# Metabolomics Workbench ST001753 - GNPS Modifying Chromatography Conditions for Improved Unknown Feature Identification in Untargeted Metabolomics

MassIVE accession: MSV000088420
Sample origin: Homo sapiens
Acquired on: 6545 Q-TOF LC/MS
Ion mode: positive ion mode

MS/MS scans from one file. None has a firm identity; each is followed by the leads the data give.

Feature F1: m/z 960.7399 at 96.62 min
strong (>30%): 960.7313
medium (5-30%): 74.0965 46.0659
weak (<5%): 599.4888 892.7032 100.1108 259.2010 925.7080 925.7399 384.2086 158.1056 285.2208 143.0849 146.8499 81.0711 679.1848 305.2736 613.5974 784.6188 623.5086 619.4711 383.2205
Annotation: Low-mass fragments fit 143.0849 C11H11+, 74.0965 C4H12N+. No confident formula. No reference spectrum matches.

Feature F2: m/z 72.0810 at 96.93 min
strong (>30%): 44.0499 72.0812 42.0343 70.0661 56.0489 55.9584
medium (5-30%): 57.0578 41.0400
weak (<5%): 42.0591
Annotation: Tentative composition C4H10N+. (p = 0.59).
Peaks: 72.0812 C4H10N+ (precursor); 56.0489 C3H6N+ (loss of CH4); 44.0499 C2H6N+ (loss of C2H4); 42.0343 C2H4N+ (loss of C2H6)

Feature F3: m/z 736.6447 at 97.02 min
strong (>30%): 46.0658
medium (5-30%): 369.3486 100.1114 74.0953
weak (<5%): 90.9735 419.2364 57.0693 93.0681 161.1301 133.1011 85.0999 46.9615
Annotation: Tentative composition C45H86NO6+. (p = 0.79)
